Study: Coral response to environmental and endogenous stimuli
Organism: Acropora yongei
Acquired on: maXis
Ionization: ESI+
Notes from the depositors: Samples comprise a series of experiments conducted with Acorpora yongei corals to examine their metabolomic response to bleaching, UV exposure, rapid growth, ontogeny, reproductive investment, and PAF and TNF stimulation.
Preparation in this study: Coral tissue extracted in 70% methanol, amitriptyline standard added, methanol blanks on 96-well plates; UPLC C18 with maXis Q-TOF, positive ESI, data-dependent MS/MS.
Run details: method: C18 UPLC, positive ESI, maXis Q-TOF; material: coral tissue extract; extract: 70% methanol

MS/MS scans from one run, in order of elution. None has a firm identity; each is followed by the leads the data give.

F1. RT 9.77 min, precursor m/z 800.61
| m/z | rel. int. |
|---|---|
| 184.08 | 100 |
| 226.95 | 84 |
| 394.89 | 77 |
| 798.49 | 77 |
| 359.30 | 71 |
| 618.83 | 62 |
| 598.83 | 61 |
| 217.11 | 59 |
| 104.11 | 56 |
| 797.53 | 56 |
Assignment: Best ion formula, uncertain: C45H87NO8P+.

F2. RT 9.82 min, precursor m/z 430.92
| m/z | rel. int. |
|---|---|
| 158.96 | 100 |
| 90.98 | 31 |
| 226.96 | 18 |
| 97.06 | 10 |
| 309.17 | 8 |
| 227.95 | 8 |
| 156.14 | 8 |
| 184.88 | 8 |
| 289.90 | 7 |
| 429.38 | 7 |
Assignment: Reads as inorganic or metal-containing ion. A better scan would help confirm this. Estimated probability 0.56.

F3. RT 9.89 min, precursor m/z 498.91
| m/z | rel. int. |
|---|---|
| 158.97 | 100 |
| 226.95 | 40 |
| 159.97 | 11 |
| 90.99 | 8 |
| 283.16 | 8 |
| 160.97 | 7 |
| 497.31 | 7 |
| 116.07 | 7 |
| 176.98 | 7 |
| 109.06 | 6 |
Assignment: Reads as inorganic or metal-containing ion. A better scan would help confirm this. Estimated probability 0.52.

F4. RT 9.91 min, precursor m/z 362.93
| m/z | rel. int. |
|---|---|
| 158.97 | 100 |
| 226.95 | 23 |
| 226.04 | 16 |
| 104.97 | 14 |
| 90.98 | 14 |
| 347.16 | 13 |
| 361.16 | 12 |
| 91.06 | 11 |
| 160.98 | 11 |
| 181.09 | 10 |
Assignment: Reads as inorganic or metal-containing ion. A better scan would help confirm this. Estimated probability 0.72.

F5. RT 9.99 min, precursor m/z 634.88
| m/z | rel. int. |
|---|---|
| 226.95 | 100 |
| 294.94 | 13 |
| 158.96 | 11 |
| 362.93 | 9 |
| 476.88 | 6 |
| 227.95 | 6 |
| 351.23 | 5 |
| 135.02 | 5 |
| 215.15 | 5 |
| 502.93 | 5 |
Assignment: Reads as inorganic or metal-containing ion. A better scan would help confirm this. Estimated probability 0.74.

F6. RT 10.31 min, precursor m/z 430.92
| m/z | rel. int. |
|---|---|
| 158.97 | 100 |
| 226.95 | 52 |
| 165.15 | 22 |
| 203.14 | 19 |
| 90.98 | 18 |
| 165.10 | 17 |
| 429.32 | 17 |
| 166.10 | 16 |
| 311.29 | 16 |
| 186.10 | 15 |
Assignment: Reads as inorganic or metal-containing ion. A better scan would help confirm this. Estimated probability 0.74.

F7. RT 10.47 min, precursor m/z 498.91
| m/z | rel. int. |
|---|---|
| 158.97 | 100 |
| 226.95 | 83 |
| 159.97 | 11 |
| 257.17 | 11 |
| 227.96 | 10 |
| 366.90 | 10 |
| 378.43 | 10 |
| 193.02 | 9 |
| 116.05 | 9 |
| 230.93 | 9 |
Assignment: Reads as inorganic or metal-containing ion. A better scan would help confirm this. Estimated probability 0.59.

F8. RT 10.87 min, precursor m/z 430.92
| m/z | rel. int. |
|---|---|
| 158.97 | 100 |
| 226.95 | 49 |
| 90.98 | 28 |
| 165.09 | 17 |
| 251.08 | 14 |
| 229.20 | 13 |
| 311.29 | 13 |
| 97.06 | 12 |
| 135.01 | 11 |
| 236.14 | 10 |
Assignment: Reads as inorganic or metal-containing ion. A better scan would help confirm this. Estimated probability 0.78.

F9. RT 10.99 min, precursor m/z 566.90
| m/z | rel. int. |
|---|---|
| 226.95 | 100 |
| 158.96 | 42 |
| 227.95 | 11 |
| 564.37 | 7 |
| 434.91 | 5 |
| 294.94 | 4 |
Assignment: Reads as inorganic or metal-containing ion. Estimated probability 0.80.

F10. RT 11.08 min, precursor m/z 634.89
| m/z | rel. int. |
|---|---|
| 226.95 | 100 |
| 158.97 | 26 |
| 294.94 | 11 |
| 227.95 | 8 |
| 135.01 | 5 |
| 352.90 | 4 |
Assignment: Reads as inorganic or metal-containing ion. Estimated probability 0.80.

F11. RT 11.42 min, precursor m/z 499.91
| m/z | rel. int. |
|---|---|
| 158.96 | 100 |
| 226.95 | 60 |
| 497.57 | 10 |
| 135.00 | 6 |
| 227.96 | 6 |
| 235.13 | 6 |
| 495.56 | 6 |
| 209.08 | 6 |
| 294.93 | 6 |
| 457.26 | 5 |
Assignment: Reads as inorganic or metal-containing ion. Estimated probability 0.80.

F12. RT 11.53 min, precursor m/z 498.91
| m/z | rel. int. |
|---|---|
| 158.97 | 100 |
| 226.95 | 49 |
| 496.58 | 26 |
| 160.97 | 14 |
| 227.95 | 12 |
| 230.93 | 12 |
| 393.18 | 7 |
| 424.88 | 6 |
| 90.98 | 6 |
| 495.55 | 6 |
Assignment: Reads as inorganic or metal-containing ion. A better scan would help confirm this. Estimated probability 0.77.

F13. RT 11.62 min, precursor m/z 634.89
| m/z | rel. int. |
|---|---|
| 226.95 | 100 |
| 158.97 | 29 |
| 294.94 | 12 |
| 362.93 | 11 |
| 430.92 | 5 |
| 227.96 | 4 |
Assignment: Reads as inorganic or metal-containing ion. Estimated probability 0.80.

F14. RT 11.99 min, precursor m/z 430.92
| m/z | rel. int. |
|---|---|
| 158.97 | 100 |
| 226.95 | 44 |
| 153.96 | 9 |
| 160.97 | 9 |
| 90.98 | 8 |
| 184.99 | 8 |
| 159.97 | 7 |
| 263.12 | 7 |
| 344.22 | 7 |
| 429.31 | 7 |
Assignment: Reads as inorganic or metal-containing ion. Estimated probability 0.80.

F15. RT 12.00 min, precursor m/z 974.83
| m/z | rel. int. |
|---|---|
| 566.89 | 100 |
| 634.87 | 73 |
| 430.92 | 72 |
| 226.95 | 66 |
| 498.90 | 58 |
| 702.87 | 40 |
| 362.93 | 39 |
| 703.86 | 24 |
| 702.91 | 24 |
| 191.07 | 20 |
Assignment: Best ion formula, uncertain: C63H108NO6+. A better scan would help confirm this.
